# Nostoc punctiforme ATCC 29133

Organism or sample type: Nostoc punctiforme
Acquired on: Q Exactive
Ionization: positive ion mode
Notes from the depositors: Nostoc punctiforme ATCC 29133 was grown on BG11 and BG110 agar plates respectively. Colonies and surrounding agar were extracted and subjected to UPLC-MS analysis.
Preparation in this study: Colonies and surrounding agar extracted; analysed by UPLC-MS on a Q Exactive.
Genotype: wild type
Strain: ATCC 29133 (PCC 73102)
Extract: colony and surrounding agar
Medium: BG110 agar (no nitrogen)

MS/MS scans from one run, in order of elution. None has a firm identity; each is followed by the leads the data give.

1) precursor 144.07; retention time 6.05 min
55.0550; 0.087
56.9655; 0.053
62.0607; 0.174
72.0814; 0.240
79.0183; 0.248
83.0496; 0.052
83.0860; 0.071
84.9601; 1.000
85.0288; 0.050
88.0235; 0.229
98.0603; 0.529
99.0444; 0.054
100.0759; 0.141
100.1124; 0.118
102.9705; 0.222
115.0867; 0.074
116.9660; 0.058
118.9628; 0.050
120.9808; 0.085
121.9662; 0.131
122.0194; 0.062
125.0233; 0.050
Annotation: Low-mass fragments fit 83.0860 C6H11+. No formula scored well. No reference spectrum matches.

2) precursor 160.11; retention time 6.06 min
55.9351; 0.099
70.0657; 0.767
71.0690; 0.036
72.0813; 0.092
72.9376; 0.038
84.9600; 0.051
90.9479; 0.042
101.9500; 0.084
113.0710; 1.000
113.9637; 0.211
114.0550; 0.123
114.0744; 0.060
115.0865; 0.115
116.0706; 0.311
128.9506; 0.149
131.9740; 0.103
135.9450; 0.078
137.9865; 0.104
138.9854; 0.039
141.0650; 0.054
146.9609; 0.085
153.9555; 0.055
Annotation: Low-mass fragments fit 116.0706 C5H10NO2+, 114.0550 C5H8NO2+, 113.0710 C5H9N2O+, 72.0813 C4H10N+, 70.0657 C4H8N+. No formula scored well. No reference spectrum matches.

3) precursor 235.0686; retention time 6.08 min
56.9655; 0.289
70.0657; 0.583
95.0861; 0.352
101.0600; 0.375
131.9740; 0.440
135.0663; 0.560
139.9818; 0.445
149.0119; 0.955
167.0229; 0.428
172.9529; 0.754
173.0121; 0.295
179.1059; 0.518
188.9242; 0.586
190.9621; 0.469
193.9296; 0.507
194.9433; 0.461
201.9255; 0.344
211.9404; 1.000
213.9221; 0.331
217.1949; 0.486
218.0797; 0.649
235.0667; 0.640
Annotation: Low-mass fragments fit 101.0600 C5H9O2+, 70.0657 C4H8N+. No formula scored well. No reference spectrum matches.

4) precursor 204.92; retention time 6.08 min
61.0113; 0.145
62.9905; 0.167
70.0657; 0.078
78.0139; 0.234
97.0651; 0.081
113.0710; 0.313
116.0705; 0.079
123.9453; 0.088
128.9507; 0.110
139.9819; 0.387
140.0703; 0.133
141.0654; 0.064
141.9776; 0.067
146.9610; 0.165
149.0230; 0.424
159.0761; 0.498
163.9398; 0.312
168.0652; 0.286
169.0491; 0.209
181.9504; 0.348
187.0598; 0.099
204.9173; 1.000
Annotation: No formula scored well. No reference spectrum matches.

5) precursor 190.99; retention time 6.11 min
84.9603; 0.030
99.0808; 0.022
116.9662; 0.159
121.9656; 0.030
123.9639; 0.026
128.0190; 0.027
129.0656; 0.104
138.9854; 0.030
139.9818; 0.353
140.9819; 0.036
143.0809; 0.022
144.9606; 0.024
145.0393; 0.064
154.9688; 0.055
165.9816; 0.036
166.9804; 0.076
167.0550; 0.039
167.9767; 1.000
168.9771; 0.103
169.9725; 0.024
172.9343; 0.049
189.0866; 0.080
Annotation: Reads as inorganic or metal-containing ion.

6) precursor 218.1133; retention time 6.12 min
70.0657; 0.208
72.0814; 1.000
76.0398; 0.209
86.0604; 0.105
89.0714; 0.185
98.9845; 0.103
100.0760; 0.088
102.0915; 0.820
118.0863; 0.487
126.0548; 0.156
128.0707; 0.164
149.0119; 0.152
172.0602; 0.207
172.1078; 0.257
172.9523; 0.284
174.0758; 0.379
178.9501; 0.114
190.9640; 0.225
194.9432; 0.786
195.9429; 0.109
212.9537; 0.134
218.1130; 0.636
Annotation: Low-mass fragments fit 172.1078 C7H14N3O2+, 128.0707 C6H10NO2+, 118.0863 C5H12NO2+, 102.0915 C5H12NO+, 100.0760 C5H10NO+, 89.0714 C3H9N2O+, 86.0604 C4H8NO+, 76.0398 C2H6NO2+, 72.0814 C4H10N+, 70.0657 C4H8N+. No formula scored well. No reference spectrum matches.

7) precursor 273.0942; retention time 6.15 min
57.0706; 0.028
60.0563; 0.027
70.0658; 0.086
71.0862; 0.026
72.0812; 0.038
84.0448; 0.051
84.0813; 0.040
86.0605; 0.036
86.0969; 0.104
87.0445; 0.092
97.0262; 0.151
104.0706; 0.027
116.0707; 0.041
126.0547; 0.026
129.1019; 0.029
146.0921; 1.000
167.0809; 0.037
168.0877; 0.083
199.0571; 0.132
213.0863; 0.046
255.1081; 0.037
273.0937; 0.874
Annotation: Low-mass fragments fit 146.0921 C5H12N3O2+, 87.0445 C4H7O2+, 70.0658 C4H8N+. No formula scored well. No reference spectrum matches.

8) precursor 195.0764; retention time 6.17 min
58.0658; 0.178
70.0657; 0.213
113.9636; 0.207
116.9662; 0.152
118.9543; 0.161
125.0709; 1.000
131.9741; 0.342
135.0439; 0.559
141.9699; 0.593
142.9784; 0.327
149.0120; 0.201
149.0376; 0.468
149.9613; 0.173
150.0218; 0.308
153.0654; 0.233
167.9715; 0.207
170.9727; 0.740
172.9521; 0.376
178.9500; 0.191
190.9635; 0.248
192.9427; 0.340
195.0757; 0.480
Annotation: Low-mass fragments fit 70.0657 C4H8N+, 58.0658 C3H8N+. No formula scored well. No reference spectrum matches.

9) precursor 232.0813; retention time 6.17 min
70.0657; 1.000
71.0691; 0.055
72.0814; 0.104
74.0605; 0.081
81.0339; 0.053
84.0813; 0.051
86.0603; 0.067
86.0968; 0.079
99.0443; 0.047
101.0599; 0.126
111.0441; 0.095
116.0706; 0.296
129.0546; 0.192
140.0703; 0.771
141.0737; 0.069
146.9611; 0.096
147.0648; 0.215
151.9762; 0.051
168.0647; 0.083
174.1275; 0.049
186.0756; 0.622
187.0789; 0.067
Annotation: Low-mass fragments fit 116.0706 C5H10NO2+, 111.0441 C6H7O2+, 101.0599 C5H9O2+, 86.0968 C5H12N+, 86.0603 C4H8NO+, 84.0813 C5H10N+, 81.0339 C5H5O+, 74.0605 C3H8NO+, 72.0814 C4H10N+, 70.0657 C4H8N+. No formula scored well. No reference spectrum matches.

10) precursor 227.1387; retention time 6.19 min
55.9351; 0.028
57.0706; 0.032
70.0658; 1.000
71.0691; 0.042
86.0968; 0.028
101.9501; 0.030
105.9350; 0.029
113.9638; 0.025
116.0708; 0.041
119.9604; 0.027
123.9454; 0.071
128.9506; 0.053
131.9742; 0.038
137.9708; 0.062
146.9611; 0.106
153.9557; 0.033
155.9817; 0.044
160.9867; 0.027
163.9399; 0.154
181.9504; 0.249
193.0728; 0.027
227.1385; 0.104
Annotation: Low-mass fragments fit 70.0658 C4H8N+. No formula scored well. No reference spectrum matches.

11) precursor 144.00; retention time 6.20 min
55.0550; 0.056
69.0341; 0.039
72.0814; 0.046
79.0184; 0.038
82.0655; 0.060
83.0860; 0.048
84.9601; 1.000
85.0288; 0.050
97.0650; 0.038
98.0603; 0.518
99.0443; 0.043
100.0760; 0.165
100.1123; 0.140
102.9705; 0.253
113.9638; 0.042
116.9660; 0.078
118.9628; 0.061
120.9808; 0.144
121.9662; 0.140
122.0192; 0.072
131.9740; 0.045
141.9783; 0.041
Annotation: No formula scored well. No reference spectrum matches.

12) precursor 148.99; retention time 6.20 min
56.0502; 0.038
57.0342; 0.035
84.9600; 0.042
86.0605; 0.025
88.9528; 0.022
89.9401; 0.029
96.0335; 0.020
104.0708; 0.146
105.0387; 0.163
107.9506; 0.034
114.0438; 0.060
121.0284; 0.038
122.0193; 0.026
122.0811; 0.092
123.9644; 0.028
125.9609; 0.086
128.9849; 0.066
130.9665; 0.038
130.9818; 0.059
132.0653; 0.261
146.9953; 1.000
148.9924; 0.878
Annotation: No formula scored well. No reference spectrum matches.

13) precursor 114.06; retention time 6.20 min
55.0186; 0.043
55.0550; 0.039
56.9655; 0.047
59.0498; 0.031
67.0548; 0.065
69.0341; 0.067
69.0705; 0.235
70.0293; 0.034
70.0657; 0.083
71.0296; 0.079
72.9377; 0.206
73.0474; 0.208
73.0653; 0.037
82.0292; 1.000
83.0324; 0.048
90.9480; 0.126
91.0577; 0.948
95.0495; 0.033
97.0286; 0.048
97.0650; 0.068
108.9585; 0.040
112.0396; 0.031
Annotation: No formula scored well. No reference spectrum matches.

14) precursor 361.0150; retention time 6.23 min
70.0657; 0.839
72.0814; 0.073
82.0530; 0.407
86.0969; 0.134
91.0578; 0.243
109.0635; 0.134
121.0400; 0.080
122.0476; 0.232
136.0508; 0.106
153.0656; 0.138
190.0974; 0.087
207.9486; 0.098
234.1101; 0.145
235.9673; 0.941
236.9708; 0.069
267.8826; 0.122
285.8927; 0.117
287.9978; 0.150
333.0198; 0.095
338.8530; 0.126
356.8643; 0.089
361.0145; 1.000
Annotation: Low-mass fragments fit 86.0969 C5H12N+, 72.0814 C4H10N+, 70.0657 C4H8N+. No formula scored well. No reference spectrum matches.

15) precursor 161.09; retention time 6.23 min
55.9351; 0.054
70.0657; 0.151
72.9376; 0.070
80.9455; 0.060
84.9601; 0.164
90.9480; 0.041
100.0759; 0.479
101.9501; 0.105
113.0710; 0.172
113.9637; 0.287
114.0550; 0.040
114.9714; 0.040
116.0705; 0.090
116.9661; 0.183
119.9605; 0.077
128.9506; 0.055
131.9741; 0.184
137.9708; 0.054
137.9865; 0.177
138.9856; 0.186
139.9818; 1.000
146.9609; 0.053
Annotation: Low-mass fragments fit 116.0705 C5H10NO2+. No formula scored well. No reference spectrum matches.

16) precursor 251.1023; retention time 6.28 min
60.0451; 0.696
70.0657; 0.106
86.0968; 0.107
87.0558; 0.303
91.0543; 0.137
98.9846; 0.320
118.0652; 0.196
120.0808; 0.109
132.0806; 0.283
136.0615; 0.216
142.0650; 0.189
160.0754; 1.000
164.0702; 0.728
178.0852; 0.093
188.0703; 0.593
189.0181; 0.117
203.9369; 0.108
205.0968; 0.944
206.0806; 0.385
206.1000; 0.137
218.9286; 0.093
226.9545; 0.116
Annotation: Low-mass fragments fit 142.0650 C10H8N+, 132.0806 C9H10N+, 120.0808 C8H10N+, 118.0652 C8H8N+, 91.0543 C7H7+, 87.0558 C3H7N2O+, 86.0968 C5H12N+, 70.0657 C4H8N+, 60.0451 C2H6NO+. No formula scored well. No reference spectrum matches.

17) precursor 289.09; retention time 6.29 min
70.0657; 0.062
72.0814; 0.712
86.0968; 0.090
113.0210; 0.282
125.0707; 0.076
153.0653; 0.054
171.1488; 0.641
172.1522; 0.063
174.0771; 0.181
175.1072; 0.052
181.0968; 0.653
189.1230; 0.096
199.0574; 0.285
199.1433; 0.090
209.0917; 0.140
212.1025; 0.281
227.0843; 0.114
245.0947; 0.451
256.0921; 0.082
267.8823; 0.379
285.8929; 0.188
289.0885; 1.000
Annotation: Low-mass fragments fit 86.0968 C5H12N+, 72.0814 C4H10N+, 70.0657 C4H8N+. No formula scored well. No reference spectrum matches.

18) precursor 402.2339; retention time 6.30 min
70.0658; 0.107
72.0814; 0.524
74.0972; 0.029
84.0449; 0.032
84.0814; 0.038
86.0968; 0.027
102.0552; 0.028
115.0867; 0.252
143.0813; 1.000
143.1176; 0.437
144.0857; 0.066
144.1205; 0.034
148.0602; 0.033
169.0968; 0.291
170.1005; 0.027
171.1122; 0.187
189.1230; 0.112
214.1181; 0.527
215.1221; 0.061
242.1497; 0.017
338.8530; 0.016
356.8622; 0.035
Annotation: Low-mass fragments fit 143.0813 C6H11N2O2+, 115.0867 C5H11N2O+, 72.0814 C4H10N+, 70.0658 C4H8N+. No formula scored well. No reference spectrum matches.

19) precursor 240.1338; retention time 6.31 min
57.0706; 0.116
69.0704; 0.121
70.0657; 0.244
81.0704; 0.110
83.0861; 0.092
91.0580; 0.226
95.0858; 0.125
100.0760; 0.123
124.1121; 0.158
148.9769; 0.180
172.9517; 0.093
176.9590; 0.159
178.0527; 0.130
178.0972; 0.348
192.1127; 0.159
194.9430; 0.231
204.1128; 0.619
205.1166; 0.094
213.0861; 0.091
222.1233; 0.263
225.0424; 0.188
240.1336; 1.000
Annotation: Low-mass fragments fit 124.1121 C8H14N+, 100.0760 C5H10NO+, 95.0858 C7H11+, 83.0861 C6H11+, 81.0704 C6H9+, 70.0657 C4H8N+, 69.0704 C5H9+, 57.0706 C4H9+. No formula scored well. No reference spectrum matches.

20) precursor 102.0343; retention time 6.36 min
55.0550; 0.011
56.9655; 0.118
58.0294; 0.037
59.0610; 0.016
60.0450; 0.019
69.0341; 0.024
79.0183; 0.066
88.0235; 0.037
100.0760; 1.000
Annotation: No formula scored well. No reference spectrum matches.

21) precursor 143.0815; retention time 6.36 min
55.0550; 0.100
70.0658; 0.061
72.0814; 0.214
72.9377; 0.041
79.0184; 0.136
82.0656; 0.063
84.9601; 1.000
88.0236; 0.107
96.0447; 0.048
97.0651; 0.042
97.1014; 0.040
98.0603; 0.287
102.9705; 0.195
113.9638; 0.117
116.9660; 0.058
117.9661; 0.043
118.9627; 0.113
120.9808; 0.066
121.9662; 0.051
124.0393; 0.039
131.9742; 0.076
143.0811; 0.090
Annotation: Low-mass fragments fit 98.0603 C5H8NO+, 82.0656 C5H8N+, 72.0814 C4H10N+, 70.0658 C4H8N+, 55.0550 C4H7+. No formula scored well. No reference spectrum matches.

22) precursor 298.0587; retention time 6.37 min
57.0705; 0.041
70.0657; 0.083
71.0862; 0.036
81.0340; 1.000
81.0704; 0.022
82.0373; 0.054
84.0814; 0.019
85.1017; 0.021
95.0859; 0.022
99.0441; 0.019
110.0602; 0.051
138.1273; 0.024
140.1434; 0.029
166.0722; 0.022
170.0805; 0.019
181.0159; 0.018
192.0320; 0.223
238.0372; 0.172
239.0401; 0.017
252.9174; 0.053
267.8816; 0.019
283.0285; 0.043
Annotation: Low-mass fragments fit 110.0602 C6H8NO+, 81.0340 C5H5O+, 70.0657 C4H8N+. No formula scored well. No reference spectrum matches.
